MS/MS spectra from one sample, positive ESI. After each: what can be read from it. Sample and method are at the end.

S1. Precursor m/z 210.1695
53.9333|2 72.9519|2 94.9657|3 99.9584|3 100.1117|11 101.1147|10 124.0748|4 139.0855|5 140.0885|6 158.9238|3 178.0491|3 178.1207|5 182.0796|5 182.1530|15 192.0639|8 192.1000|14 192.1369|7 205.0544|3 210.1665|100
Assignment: Tentative composition C9H24NO4+. Another ion of the same compound would help confirm this. Eluted at 2.0 min.

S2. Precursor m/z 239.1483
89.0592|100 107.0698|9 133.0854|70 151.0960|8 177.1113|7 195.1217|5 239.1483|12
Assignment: Tentatively pentaethylene glycol, OCCOCCOCCOCCOCCO (C10H22O6, [M+H]+). Likely class: Organooxygen compounds. Eluted at 1.9 min.
Possible structures for C10H22O6 [M+H]+ (probability): pentaethylene glycol, OCCOCCOCCOCCOCCO 0.61; none of these 0.39
Peak formulas, by exact mass: 89.0592 C4H9O2+; 107.0698 C4H11O3+; 133.0854 C6H13O3+; 151.0960 C6H15O4+ (loss of C4H8O2); 177.1113 C8H17O4+ (loss of C2H6O2); 195.1217 C8H19O5+ (loss of C2H4O); 239.1483 C10H23O6+ precursor

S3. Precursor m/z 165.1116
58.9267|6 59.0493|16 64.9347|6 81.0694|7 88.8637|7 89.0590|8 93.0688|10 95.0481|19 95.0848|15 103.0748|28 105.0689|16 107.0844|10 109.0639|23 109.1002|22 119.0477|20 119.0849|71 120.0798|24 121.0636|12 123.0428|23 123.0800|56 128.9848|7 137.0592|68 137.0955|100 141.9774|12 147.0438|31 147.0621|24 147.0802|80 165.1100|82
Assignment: Fragments with one fitting formula: 120.0798 C8H10N+, 103.0748 C5H11O2+, 89.0590 C4H9O2+, 59.0493 C3H7O+. Possible markers: 120.0798 (phenylalanine immonium). No confident formula. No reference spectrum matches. Eluted at 2.0 min.

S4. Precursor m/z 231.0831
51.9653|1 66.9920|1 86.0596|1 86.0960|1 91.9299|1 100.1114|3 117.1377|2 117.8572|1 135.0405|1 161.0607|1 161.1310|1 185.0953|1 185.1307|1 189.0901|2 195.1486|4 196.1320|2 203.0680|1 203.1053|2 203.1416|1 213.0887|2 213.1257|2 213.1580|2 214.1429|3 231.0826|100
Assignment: Fragments with one fitting formula: 86.0596 C4H8NO+. No confident formula. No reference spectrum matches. Eluted at 1.1 min.

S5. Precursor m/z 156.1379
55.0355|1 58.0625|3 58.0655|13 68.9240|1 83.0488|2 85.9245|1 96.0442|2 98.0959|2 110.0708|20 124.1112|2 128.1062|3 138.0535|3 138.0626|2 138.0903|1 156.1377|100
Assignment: The ion is C9H18NO+. A better scan would help confirm this. Eluted at 1.4 min.

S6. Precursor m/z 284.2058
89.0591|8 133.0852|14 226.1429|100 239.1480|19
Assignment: Tentative composition C12H30NO6+. Eluted at 1.6 min.

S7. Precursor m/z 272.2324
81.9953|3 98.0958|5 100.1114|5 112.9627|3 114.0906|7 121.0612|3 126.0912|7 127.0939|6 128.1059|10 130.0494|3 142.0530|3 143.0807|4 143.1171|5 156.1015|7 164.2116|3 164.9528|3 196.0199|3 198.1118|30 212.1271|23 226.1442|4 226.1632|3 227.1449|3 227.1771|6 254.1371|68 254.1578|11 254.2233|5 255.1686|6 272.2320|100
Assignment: Tentative composition C14H30N3O2+. A better scan would help confirm this. Eluted at 2.2 min.

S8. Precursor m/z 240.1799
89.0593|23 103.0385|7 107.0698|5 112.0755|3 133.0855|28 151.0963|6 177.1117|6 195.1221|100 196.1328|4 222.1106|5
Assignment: Likely 3,6,9,12-Tetraoxatetradecan-1-ol, CCOCCOCCOCCOCCO (C10H22O5, [M+NH4]+). Likely class: Organooxygen compounds. Eluted at 1.7 min.
Possible structures for C10H22O5 [M+NH4]+ (probability): 3,6,9,12-Tetraoxatetradecan-1-ol, CCOCCOCCOCCOCCO 0.72; none of these 0.28
Peak formulas, by exact mass: 89.0593 C4H9O2+; 103.0385 C4H7O3+; 107.0698 C4H11O3+ (*OCCOCCO); 151.0963 C6H15O4+ (*OCCOCCOCCO); 177.1117 C8H17O4+ (loss of C2H9NO); 195.1221 C8H19O5+ (loss of C2H7N)

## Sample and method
Source given for the study: environmental samples
Instrument: LTQ Orbitrap Elite
Sample: material: sea spray aerosol on filter
Project: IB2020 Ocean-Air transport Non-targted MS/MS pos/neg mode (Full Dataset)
